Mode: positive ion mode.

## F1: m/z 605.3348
strong (>30%): 520.2748 [C24H42NO11+ (loss of C3H7N3)] 341.1682 [C11H25N4O8+] 331.1833 323.1575 [C11H23N4O7+] 313.1721 295.1621 [C10H23N4O6+] 279.1331 [C14H19N2O4+] 275.1739 229.1539 [C11H21N2O3+] 206.1177 [C12H16NO2+] 150.0934
medium (5-30%): 550.2854 [C23H42N4O11+•] 293.1452 [C10H21N4O6+] 180.1027 [C10H14NO2+]
Call: C27H49N4O11+; most likely C27H48N4O11 as [M+H]+. No structure assigned. A better scan would help confirm this. Retention time: 3.4 min.

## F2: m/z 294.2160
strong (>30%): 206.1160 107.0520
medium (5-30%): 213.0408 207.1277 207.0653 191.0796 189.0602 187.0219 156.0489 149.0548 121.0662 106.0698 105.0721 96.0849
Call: No confident formula. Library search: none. Retention time: 3.4 min.

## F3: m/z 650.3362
strong (>30%): 360.2126 [C16H30N3O6+] 263.1383 [C14H19N2O3+] 247.1276
medium (5-30%): 388.2044 [C12H30N5O9+] 363.2096 361.2162 342.1997 274.1393 [C11H20N3O5+] 250.1302 248.1324 229.1184 [C10H17N2O4+] 213.1609 [C11H21N2O2+] 120.0847 100.0804
Call: C31H48N5O10+; most likely C31H47N5O10 as [M+H]+. No structure assigned. Class: Carboxylic acids and derivatives. Retention time: 3.8 min.

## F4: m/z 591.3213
strong (>30%): 345.1632 [C10H25N4O9+] 327.1512 [C10H23N4O8+] 317.1688 309.1425 299.1580 281.1473 279.1310 [C9H19N4O6+] 251.1373 229.1548 [C11H21N2O3+] 204.0869 [C8H14NO5+]
medium (5-30%): 422.2267 392.2173 222.0951 116.0746
Call: C26H47N4O11+; most likely C26H46N4O11 as [M+H]+. No structure assigned. Retention time: 3.5 min.

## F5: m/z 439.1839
strong (>30%): 323.0891 256.0587 206.1176 [C12H16NO2+] 201.0555 [C12H9O3+] 147.0458
medium (5-30%): 439.1830 [C24H27N2O6+ (precursor)] 422.1573 [C24H24NO6+ (loss of NH3)] 324.0933 298.1043 294.2169 291.0645 [C18H11O4+] 277.1873 204.1026 [C12H14NO2+] 202.0578
Call: C24H27N2O6+; most likely C24H26N2O6 as [M+H]+. No structure assigned. Retention time: 3.6 min.

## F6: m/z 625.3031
strong (>30%): 622.0280 327.1524 [C10H23N4O8+] 317.1697 309.1408 299.1589 281.1470 [C9H21N4O6+] 279.1350 [C14H19N2O4+] 263.1373 251.1384 [C13H19N2O3+] 204.0870 [C8H14NO5+]
medium (5-30%): 623.0334 222.0979 [C8H16NO6+] 120.0842 116.0732
Call: C29H45N4O11+; most likely C29H44N4O11 as [M+H]+. No structure assigned. Retention time: 3.7 min.
Candidates for C29H44N4O11 [M+H]+, with the chance of each: CC(C)CC(NC(=O)C(CO)NCC(=O)C(O)C(O)C(O)CO)C(=O)NC(Cc1ccccc1)C(=O)N1CCCC1C(=O)O (in silico): 8% | CCC(C)C(NC(=O)C(CO)NCC(=O)C(O)C(O)C(O)CO)C(=O)NC(Cc1ccccc1)C(=O)N1CCCC1C(=O)O (in silico): 6% | other: 86%

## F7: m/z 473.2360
strong (>30%): 473.2392 [C24H33N4O6+ (precursor)] 315.1233 [C18H19O5+] 297.1124 [C18H17O4+] 255.1036 [C16H15O3+] 187.1459 [C9H19N2O2+]
medium (5-30%): 456.2120 [C24H30N3O6+ (loss of NH3)] 414.1920 [C23H28NO6+ (loss of CH5N3)] 316.1256 298.1230 [C21H16NO+] 256.1056 223.0777 215.1384 [C10H19N2O3+] 131.1328 114.1071
Call: Ion formula probably C24H33N4O6+. The call may need more than this one scan. Retention time: 3.7 min.
Candidates for C24H32N4O6 [M+H]+, with the chance of each: CC(C)C(NC(=O)C1CCCN1C(=O)C(Cc1ccccc1)NC(=O)C1CCC(=O)N1)C(=O)O (in silico): 11% | other: 89%

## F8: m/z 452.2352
strong (>30%): 146.0851 [C9H10N2+•] 100.0804
medium (5-30%): 348.1946 [C18H26N3O4+] 259.1659 [C12H23N2O4+] 241.1591 [C17H21O+] 213.1628 [C16H21+] 204.1079 175.1287 156.0661 [C7H10NO3+] 151.1246 136.0782 120.0886 116.0784 86.1023
Call: Ion formula probably C22H34N3O7+. A better scan would help confirm this. Retention time: 3.6 min.

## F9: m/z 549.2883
strong (>30%): 259.1646 [C12H23N2O4+] 146.0834 [C9H10N2+•]
medium (5-30%): 287.1595 [C13H23N2O5+] 263.1383 [C14H19N2O3+] 260.1673 239.1754 [C13H23N2O2+] 147.0850 120.0844 116.0743 100.0797
weak (<5%): 264.1420 241.1558 [C12H21N2O3+] 240.1767
Call: Ion formula probably C27H41N4O8+. Retention time: 3.7 min.

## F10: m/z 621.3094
strong (>30%): 540.0068 341.1696 323.1587 313.1743 295.1656 [C15H23N2O4+] 293.1461 [C10H21N4O6+] 265.1529 263.1378 [C14H19N2O3+] 120.0845
medium (5-30%): 477.9847 470.2252 [C22H34N2O9+•] 440.2174 [C24H30N3O5+] 324.1577 279.1337 [C14H19N2O4+]
Call: Ion formula probably C30H45N4O10+. This ion alone may not settle the call. Retention time: 3.5 min.

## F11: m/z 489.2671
strong (>30%): 227.1368 [C6H19N4O5+] 199.1438 [C10H19N2O2+] 120.0834 116.0735
medium (5-30%): 307.1668 [C16H23N2O4+] 290.1427 263.1393 [C14H19N2O3+] 236.1272 200.1433 [C14H18N+] 197.1273 [C10H17N2O2+] 171.1523 155.1217 123.0468 98.1006
Call: Ion formula probably C25H37N4O6+. Retention time: 3.5 min.

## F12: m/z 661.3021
strong (>30%): 661.3032 [C30H46N4NaO11+ (precursor)]
medium (5-30%): 625.2849 618.2803 617.2773 [C28H42N4NaO10+ (loss of C2H4O)] 541.2583 [C29H37N2O8+] 499.2487 [C23H40NaO10+] 497.2316 [C27H33N2O7+] 455.2248
weak (<5%): 643.2892 564.2491 [C28H38NO11+ (loss of C2H8N3Na)] 515.2142 453.2066 398.2024 [C16H32NO10+] 263.1405
Call: Ion formula probably C30H46N4NaO11+. Retention time: 3.5 min.

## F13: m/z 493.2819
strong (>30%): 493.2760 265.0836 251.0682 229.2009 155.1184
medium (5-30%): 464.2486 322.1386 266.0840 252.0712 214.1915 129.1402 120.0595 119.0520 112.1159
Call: Candidate ion formulas, none certain: C25H41N4O4S+, score 0.28. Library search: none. Retention time: 3.3 min.

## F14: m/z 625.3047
strong (>30%): 622.0275 317.1692 309.1443 [C15H21N2O5+] 299.1600 [C14H23N2O5+] 281.1487 [C14H21N2O4+] 279.1337 [C14H19N2O4+] 263.1383 [C14H19N2O3+] 251.1396 [C13H19N2O3+]
medium (5-30%): 623.0287 426.2021 327.1550 [C15H23N2O6+] 222.0997 [C11H14N2O3+•] 204.0862 [C8H14NO5+] 116.0741
Call: C29H45N4O11+; most likely C29H44N4O11 as [M+H]+. No structure assigned. A better scan would help confirm this. Retention time: 3.7 min.
Candidates for C29H44N4O11 [M+H]+, with the chance of each: CC(C)CC(NC(=O)C(CO)NCC(=O)C(O)C(O)C(O)CO)C(=O)NC(Cc1ccccc1)C(=O)N1CCCC1C(=O)O (in silico): 6% | CCC(C)C(NC(=O)C(CO)NCC(=O)C(O)C(O)C(O)CO)C(=O)NC(Cc1ccccc1)C(=O)N1CCCC1C(=O)O (in silico): 5% | other: 89%

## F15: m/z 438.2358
strong (>30%): 204.1027 [C12H14NO2+] 147.0463
medium (5-30%): 292.2008 [C16H26N3O2+] 275.1739 [C16H23N2O2+] 205.1067 203.1204 148.0498 119.0526
weak (<5%): 221.1299 [C12H17N2O2+]
Call: Tentatively Dicoumaroyl Spermidine, O=C(C=Cc1ccc(O)cc1)NCCCCNCCCNC(=O)C=Cc1ccc(O)cc1 (C25H31N3O4, [M+H]+). Retention time: 3.6 min.
Candidates for C25H31N3O4 [M+H]+, with the chance of each: Dicoumaroyl Spermidine, O=C(C=Cc1ccc(O)cc1)NCCCCNCCCNC(=O)C=Cc1ccc(O)cc1: 51% | O=C1CC(c2ccc(O)cc2)NCCCN(C(=O)C=Cc2ccc(O)cc2)CCCCN1: 9% | O=C1CC(c2ccc(O)cc2)NCCCCN(C(=O)C=Cc2ccc(O)cc2)CCCN1 (in silico): 3% | other: 37%

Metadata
Organism: Mus musculus
MS platform: maXis 4G
Preparation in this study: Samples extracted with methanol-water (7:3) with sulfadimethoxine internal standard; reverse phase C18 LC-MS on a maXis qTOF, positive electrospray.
Time: time point 3
Material: feces
Treatment: glycocholic acid gavage
Extract: methanol-water (7:3)
Data set: Bile acids gavage experiment
Accession: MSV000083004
